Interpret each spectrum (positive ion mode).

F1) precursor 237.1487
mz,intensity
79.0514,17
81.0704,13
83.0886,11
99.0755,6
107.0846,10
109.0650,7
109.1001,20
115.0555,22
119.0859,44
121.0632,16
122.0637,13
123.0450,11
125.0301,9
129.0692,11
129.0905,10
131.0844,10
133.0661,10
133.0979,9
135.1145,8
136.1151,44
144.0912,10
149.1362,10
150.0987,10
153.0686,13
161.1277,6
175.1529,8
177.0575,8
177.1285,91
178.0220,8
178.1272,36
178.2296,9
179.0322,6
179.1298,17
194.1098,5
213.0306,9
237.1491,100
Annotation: Ion formula C14H21O3+; adduct and structure open. A better scan would help confirm this. RT 3.6 min.

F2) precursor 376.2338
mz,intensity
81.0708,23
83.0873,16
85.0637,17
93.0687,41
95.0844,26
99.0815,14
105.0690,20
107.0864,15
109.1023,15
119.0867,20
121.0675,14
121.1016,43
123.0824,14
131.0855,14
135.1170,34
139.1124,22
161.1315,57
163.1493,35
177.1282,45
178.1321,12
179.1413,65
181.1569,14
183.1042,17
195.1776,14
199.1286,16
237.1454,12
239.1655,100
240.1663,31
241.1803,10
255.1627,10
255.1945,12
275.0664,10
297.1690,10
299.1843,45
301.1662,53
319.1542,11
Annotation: Tentative composition C18H34NO7+. Estimated probability 0.63. RT 3.7 min.
Peaks:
  301.1662 C15H25O6+ (C3H9NO lost)
  299.1843 C16H27O5+ (C2H7NO2 lost)
  297.1690 C16H25O5+ (C2H9NO2 lost)
  255.1945 C15H27O3+
  241.1803 C14H25O3+
  239.1655 C14H23O3+
  183.1042 C13H13N+•
  177.1282 C12H17O+
  161.1315 C12H17+
  139.1124 C9H15O+
  135.1170 C10H15+
  131.0855 C10H11+
  121.1016 C9H13+
  107.0864 C8H11+
  105.0690 C8H9+
  85.0637 C5H9O+
  81.0708 C6H9+

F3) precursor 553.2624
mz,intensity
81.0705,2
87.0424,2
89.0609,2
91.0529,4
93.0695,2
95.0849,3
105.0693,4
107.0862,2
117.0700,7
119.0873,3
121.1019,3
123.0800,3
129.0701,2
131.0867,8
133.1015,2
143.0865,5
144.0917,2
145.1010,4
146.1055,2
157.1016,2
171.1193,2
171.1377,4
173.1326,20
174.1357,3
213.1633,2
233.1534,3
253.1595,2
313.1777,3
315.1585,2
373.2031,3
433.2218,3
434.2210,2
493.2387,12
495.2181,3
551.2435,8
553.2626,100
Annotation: Ion formula C26H42NaO11+; adduct and structure open. A better scan would help confirm this. Estimated probability 0.90. RT 4.1 min.
Peaks:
  553.2626 C26H42NaO11+ precursor
  495.2181 C23H36NaO10+ (C3H6O lost)
  493.2387 C24H38NaO9+ (C2H4O2 lost)
  315.1585 C17H24NaO4+
  313.1777 C18H26NaO3+
  253.1595 C18H21O+
  233.1534 C15H21O2+
  213.1633 C16H21+
  173.1326 C13H17+
  171.1377 C10H19O2+
  157.1016 C12H13+
  145.1010 C11H13+
  143.0865 C11H11+
  133.1015 C10H13+
  129.0701 C10H9+
  123.0800 C8H11O+
  121.1019 C9H13+
  117.0700 C9H9+
  107.0862 C8H11+
  105.0693 C8H9+
  95.0849 C7H11+
  93.0695 C7H9+
  81.0705 C6H9+

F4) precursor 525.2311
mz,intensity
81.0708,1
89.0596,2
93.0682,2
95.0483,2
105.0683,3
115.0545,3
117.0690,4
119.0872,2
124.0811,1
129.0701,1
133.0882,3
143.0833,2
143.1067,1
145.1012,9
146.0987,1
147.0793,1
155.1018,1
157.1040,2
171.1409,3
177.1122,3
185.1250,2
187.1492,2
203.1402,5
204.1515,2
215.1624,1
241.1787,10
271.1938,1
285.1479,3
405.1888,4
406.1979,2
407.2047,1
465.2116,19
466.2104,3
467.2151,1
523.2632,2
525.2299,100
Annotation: Likely formula C24H38O11 ([M+Na]+, ion C24H38NaO11+). Estimated probability 0.79. RT 3.8 min.
Peaks:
  525.2299 C24H38NaO11+ precursor
  203.1402 C12H20NaO+
  187.1492 C14H19+
  177.1122 C8H17O4+
  145.1012 C11H13+
  143.1067 C8H15O2+
  129.0701 C10H9+
  117.0690 C9H9+
  115.0545 C9H7+
  95.0483 C6H7O+
  89.0596 C4H9O2+
  81.0708 C6H9+

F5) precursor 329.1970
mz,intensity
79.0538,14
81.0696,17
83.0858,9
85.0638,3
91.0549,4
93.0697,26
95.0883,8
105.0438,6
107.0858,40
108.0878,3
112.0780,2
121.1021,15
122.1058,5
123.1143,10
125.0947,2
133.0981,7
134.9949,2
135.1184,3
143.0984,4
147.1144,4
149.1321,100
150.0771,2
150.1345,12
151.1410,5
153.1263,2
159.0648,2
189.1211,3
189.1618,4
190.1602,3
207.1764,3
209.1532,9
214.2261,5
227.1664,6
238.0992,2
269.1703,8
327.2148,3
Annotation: Likely formula C17H28O6 ([M+H]+, ion C17H29O6+). Likely class: Carboxylic acids and derivatives. Estimated probability 0.86. RT 4.1 min.
Peaks:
  209.1532 C13H21O2+
  149.1321 C11H17+
  121.1021 C9H13+
  107.0858 C8H11+
  93.0697 C7H9+
  83.0858 C6H11+
  81.0696 C6H9+
  79.0538 C6H7+

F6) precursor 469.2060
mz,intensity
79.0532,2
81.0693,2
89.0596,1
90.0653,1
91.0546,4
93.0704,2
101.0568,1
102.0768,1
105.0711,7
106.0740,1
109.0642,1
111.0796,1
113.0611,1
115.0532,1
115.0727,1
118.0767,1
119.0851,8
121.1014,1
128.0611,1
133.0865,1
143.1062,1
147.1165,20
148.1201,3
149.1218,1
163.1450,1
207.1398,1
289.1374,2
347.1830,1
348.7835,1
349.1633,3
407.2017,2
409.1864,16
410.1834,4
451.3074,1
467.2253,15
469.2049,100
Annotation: Likely formula C21H34O10 ([M+Na]+, ion C21H34NaO10+). A better scan would help confirm this. Estimated probability 0.80. RT 3.8 min.
Peaks:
  469.2049 C21H34NaO10+ precursor
  409.1864 C21H29O8+ (H5NaO2 lost)
  407.2017 C20H32NaO7+ (CH2O3 lost)
  147.1165 C11H15+
  143.1062 C8H15O2+
  133.0865 C6H13O3+
  121.1014 C9H13+
  119.0851 C9H11+
  93.0704 C7H9+
  91.0546 C7H7+
  89.0596 C4H9O2+
  81.0693 C6H9+
  79.0532 C6H7+

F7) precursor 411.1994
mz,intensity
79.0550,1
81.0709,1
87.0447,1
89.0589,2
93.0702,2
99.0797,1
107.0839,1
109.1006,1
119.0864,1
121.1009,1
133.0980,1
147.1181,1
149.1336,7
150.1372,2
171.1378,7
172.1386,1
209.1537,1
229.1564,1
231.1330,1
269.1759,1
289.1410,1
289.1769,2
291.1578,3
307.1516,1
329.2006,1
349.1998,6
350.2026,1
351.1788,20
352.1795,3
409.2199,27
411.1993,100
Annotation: Likely formula C19H32O8 ([M+Na]+, ion C19H32NaO8+). RT 4.1 min.

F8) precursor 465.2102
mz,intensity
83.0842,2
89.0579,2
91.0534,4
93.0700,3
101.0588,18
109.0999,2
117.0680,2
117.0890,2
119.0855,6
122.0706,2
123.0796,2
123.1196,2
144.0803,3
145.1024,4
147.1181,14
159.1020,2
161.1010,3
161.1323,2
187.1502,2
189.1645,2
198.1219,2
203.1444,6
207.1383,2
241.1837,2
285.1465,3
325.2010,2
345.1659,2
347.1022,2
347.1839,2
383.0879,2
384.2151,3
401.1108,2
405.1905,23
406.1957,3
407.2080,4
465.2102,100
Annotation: Tentative composition C22H34NaO9+. A better scan would help confirm this. Estimated probability 0.90. RT 3.8 min.
Peaks:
  465.2102 C22H34NaO9+ precursor
  407.2080 C22H31O7+ (H3NaO2 lost)
  384.2151 C20H32O7+•
  345.1659 C18H26NaO5+
  325.2010 C18H29O5+
  285.1465 C16H22NaO3+
  207.1383 C13H19O2+
  203.1444 C14H19O+
  189.1645 C14H21+
  161.1323 C12H17+
  159.1020 C8H15O3+
  123.0796 C8H11O+
  119.0855 C9H11+
  101.0588 C5H9O2+
  93.0700 C7H9+
  91.0534 C7H7+

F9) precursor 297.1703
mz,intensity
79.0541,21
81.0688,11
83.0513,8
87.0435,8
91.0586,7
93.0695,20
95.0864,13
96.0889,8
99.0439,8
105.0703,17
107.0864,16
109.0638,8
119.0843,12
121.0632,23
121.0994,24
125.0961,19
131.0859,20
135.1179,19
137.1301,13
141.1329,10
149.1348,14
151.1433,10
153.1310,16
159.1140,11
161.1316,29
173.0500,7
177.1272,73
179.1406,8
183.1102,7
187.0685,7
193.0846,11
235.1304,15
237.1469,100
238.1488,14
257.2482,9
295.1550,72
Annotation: Likely formula C16H24O5 ([M+H]+, ion C16H25O5+). RT 3.6 min.

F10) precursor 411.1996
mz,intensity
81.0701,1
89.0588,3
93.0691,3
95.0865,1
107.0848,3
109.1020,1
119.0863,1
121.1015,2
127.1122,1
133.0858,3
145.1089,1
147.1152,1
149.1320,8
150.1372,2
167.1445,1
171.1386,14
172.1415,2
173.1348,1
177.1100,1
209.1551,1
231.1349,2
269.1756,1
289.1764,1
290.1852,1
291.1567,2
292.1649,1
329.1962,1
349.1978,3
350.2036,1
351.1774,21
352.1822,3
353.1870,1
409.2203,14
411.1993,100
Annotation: Likely formula C19H32O8 ([M+Na]+, ion C19H32NaO8+). Estimated probability 0.86. RT 4.1 min.
Peaks:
  411.1993 C19H32NaO8+ precursor
  351.1774 C17H28NaO6+ (C2H4O2 lost)
  349.1978 C18H30NaO5+ (CH2O3 lost)
  291.1567 C15H24NaO4+
  289.1764 C16H26NaO3+
  269.1756 C15H25O4+
  231.1349 C13H20NaO2+
  171.1386 C10H19O2+
  149.1320 C11H17+
  133.0858 C6H13O3+
  127.1122 C8H15O+
  121.1015 C9H13+
  107.0848 C8H11+
  95.0865 C7H11+
  93.0691 C7H9+
  89.0588 C4H9O2+

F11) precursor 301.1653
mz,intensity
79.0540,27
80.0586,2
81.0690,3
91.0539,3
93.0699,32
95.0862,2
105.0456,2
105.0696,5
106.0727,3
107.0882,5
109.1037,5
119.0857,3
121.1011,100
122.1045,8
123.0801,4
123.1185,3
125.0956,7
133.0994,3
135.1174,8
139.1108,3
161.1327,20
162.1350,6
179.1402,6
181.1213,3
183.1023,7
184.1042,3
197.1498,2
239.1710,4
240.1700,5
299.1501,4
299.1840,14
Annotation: Likely formula C15H24O6 ([M+H]+, ion C15H25O6+). Estimated probability 0.87. RT 3.6 min.
Peaks:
  183.1023 C10H15O3+
  161.1327 C12H17+
  135.1174 C10H15+
  125.0956 C8H13O+
  123.0801 C8H11O+
  121.1011 C9H13+
  105.0696 C8H9+
  93.0699 C7H9+
  79.0540 C6H7+

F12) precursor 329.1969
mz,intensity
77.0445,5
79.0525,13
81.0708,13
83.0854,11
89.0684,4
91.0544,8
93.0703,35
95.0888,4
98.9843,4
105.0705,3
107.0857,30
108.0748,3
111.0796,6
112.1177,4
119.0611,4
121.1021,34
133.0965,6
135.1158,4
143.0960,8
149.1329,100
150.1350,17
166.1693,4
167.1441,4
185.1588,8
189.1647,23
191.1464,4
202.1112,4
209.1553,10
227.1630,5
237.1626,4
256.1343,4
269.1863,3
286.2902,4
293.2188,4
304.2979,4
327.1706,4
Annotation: Likely formula C17H28O6 ([M+H]+, ion C17H29O6+). Estimated probability 0.85. RT 4.1 min.
Peaks:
  227.1630 C13H23O3+
  189.1647 C14H21+
  149.1329 C11H17+
  121.1021 C9H13+
  111.0796 C7H11O+
  107.0857 C8H11+
  93.0703 C7H9+
  91.0544 C7H7+
  83.0854 C6H11+
  81.0708 C6H9+

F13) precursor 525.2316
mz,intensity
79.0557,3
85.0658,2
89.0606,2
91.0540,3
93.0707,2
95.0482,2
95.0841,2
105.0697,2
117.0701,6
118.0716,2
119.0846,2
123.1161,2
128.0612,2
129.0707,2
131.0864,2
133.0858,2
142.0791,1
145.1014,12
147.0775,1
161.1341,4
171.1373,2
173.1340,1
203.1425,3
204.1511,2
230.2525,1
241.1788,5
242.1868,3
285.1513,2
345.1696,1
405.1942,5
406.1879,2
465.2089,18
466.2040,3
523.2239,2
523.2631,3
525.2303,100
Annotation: Likely formula C24H38O11 ([M+Na]+, ion C24H38NaO11+). Estimated probability 0.79. RT 3.7 min.
Peaks:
  465.2089 C22H34NaO9+ (C2H4O2 lost)
  204.1511 C14H20O+•
  203.1425 C14H19O+
  171.1373 C10H19O2+
  147.0775 C8H12NaO+
  145.1014 C11H13+
  133.0858 C6H13O3+
  131.0864 C10H11+
  129.0707 C10H9+
  128.0612 C10H8+•
  123.1161 C9H15+
  119.0846 C9H11+
  117.0701 C9H9+
  105.0697 C8H9+
  95.0482 C6H7O+
  93.0707 C7H9+
  91.0540 C7H7+
  89.0606 C4H9O2+
  85.0658 C5H9O+

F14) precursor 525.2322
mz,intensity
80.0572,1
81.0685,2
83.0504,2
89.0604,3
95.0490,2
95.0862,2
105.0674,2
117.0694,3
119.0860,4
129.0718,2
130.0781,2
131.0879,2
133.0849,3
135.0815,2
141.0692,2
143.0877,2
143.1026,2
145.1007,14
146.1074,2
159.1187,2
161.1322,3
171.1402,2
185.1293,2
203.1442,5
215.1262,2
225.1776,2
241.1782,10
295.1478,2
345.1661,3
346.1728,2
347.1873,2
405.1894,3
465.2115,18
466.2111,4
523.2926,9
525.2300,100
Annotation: Likely formula C24H38O11 ([M+Na]+, ion C24H38NaO11+). Estimated probability 0.80. RT 3.7 min.
Peaks:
  525.2300 C24H38NaO11+ precursor
  347.1873 C20H27O5+
  346.1728 C18H27NaO5+•
  345.1661 C18H26NaO5+
  241.1782 C12H26NaO3+
  215.1262 C9H20NaO4+
  203.1442 C14H19O+
  161.1322 C12H17+
  145.1007 C11H13+
  141.0692 C11H9+
  135.0815 C9H11O+
  133.0849 C6H13O3+
  119.0860 C9H11+
  117.0694 C9H9+
  95.0862 C7H11+
  95.0490 C6H7O+
  89.0604 C4H9O2+

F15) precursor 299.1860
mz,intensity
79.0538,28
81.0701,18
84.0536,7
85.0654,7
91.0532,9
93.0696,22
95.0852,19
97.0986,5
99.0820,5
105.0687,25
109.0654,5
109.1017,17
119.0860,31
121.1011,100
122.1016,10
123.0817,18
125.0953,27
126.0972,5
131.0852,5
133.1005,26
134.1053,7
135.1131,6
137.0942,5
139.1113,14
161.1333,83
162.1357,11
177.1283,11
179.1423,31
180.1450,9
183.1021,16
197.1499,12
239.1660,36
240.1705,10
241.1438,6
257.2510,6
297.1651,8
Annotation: Likely formula C16H26O5 ([M+H]+, ion C16H27O5+). Estimated probability 0.72. RT 3.6 min.
Peaks:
  241.1438 C13H21O4+ (C3H6O lost)
  183.1021 C10H15O3+
  179.1423 C12H19O+
  177.1283 C12H17O+
  161.1333 C12H17+
  139.1113 C9H15O+
  133.1005 C10H13+
  131.0852 C10H11+
  125.0953 C8H13O+
  121.1011 C9H13+
  119.0860 C9H11+
  109.1017 C8H13+
  109.0654 C7H9O+
  95.0852 C7H11+
  93.0696 C7H9+
  91.0532 C7H7+
  85.0654 C5H9O+
  81.0701 C6H9+
  79.0538 C6H7+

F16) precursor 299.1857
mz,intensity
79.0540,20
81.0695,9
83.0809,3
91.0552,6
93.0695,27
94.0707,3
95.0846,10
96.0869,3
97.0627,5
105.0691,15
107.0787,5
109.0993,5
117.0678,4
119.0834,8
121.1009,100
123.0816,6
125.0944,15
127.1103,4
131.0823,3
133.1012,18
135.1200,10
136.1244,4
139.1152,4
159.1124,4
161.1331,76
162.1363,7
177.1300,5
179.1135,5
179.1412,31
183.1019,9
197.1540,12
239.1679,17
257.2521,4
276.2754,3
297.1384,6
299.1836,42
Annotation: Ion formula C16H27O5+; adduct and structure open. A better scan would help confirm this. Estimated probability 0.97. RT 3.6 min.
Chance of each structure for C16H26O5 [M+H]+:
  COC1OC(OC(C)=O)C23OCCC2C(C)CCC3C1C, p=0.13
  CC(=O)OCCCC12OC1(C)CC(OC(C)=O)CC2(C)C, p=0.08
  CC1(C)OC2CCC3(C)OC(=O)OCC3C2(C)CCC1O, p=0.08
  not listed, p=0.71
Peaks:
  299.1836 C16H27O5+ precursor
  197.1540 C12H21O2+
  183.1019 C10H15O3+
  161.1331 C12H17+
  133.1012 C10H13+
  121.1009 C9H13+
  105.0691 C8H9+
  95.0846 C7H11+
  93.0695 C7H9+
  91.0552 C7H7+
  81.0695 C6H9+
  79.0540 C6H7+

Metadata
Mass spectrometer: maXis
Method: RP C18 LC-MS/MS positive, maXis qTOF
Run type: blank
Study: AMG 500 antibiotics 09222016
Repository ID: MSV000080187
